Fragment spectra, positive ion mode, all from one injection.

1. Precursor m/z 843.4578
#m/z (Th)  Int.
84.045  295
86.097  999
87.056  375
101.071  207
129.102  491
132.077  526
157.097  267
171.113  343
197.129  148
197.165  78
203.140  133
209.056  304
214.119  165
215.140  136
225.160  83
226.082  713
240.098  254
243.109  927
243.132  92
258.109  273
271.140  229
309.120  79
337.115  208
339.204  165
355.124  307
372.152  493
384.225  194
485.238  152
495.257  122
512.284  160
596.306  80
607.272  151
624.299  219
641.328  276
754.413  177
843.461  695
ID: Small ions: 171.113 C8H15N2O2+, 157.097 C7H13N2O2+, 129.102 C6H13N2O+, 101.071 C4H9N2O+, 87.056 C3H7N2O+, 86.097 C5H12N+, 84.045 C4H6NO+. Commonly read as 86.097 (leucine or isoleucine immonium), 84.045 (glutamate or glutamine fragment), though other structures fit. Observed at 2.2 min.

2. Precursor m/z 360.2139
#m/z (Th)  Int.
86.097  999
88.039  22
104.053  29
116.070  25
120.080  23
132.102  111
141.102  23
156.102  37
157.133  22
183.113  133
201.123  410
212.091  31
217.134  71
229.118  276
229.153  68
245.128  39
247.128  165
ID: Tentatively Leu-Asp-Ile, CCC(C)C(NC(=O)C(CC(=O)O)NC(=O)C(N)CC(C)C)C(=O)O or a related isomer (C16H29N3O6, [M+H]+). Estimated probability 0.51. Observed at 2.3 min.
Ranked candidates for C16H29N3O6 [M+H]+: 0.13 Ile-Asp-Ile, CCC(C)C(N)C(=O)NC(CC(=O)O)C(=O)NC(C(=O)O)C(C)CC; 0.08 Leu-Asp-Ile, CCC(C)C(NC(=O)C(CC(=O)O)NC(=O)C(N)CC(C)C)C(=O)O; 0.06 Ile-Asp-Leu, CCC(C)C(N)C(=O)NC(CC(=O)O)C(=O)NC(CC(C)C)C(=O)O; 0.06 Leu-Asp-Leu, CC(C)CC(N)C(=O)NC(CC(=O)O)C(=O)NC(CC(C)C)C(=O)O; 0.67 not listed
Peaks: 86.097 C5H12N+; 132.102 C6H14NO2+; 183.113 C9H15N2O2+; 201.123 C9H17N2O3+; 217.134 C13H17N2O+; 229.118 C10H17N2O4+; 247.128 C10H19N2O5+

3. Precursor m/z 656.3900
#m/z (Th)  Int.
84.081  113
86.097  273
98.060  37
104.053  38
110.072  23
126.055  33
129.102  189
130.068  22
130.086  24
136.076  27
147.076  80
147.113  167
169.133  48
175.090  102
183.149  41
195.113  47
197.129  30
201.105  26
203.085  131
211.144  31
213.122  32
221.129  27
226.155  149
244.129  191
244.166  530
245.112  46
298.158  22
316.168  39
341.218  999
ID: Small ions: 147.113 C6H15N2O2+, 147.076 C5H11N2O3+, 129.102 C6H13N2O+, 86.097 C5H12N+, 84.081 C5H10N+. Commonly read as 86.097 (leucine or isoleucine immonium), though other structures fit. Observed at 2.3 min.

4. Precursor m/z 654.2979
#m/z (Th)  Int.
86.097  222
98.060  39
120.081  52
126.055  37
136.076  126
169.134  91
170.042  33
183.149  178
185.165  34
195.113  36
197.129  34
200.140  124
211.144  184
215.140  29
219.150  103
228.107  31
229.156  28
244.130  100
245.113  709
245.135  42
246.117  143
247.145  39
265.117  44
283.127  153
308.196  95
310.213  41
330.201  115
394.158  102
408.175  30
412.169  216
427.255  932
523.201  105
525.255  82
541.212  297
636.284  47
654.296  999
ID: Likely formula C27H45N5O12 ([M+Na]+, ion C27H45N5NaO12+). Another ion of the same compound would help confirm this. Estimated probability 0.88. Observed at 2.3 min.
Peaks: 86.097 C5H12N+; 98.060 C5H8NO+; 120.081 C8H10N+; 136.076 C8H10NO+; 169.134 C9H17N2O+; 183.149 C10H19N2O+; 200.140 C9H18N3O2+; 211.144 C11H19N2O2+; 219.150 C13H19N2O+; 244.130 C10H18N3O4+; 245.113 C10H17N2O5+; 247.145 C14H19N2O2+; 283.127 C11H20N2NaO5+; 308.196 C16H26N3O3+; 523.201 C21H32N4NaO10+; 636.284 C27H43N5NaO11+; 654.296 C27H45N5NaO12+ precursor

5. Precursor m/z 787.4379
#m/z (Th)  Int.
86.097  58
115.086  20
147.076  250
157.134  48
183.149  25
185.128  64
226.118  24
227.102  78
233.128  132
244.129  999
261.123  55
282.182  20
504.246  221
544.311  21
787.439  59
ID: Likely formula C38H58N8O10 ([M+H]+, ion C38H59N8O10+). Estimated probability 0.73. Observed at 2.4 min.
Peaks: 86.097 C5H12N+; 147.076 C5H11N2O3+; 157.134 C8H17N2O+; 185.128 C9H17N2O2+; 227.102 C10H15N2O4+; 233.128 C13H17N2O2+; 244.129 C10H18N3O4+; 261.123 C14H17N2O3+; 504.246 C24H34N5O7+; 787.439 C38H59N8O10+ precursor

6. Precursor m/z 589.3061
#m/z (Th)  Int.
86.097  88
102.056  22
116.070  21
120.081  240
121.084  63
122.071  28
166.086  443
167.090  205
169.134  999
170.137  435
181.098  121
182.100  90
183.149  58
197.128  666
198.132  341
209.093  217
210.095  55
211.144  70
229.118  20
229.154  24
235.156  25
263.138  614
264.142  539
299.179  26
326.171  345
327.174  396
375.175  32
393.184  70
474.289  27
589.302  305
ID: Likely formula C29H41N5O8 ([M+H]+, ion C29H42N5O8+). What was isolated is the M+1 isotope of that ion. Estimated probability 0.93. Observed at 2.5 min.

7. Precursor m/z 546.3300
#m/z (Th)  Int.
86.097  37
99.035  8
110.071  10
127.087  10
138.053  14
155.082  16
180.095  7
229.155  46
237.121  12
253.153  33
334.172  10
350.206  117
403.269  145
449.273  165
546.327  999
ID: Small ions: 155.082 C7H11N2O2+, 127.087 C6H11N2O+, 110.071 C5H8N3+, 86.097 C5H12N+. Commonly read as 86.097 (leucine or isoleucine immonium), though other structures fit. Observed at 2.5 min.

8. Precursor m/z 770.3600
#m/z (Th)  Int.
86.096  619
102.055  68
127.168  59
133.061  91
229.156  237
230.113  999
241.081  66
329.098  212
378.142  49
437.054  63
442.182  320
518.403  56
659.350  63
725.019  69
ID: Likely formula C33H51N7O14 ([M+H]+, ion C33H52N7O14+). Estimated probability 0.74. Observed at 2.5 min.
Peaks: 86.096 C5H12N+; 102.055 C4H8NO2+; 133.061 C4H9N2O3+; 229.156 C11H21N2O3+; 230.113 C9H16N3O4+; 241.081 C10H13N2O5+; 437.054 C11H13N6O13+; 659.350 C30H51N4O12+

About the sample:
Acquired on: Q Exactive
Run type: medium control
Medium: LB
Dataset: Pseud Bac timecourse
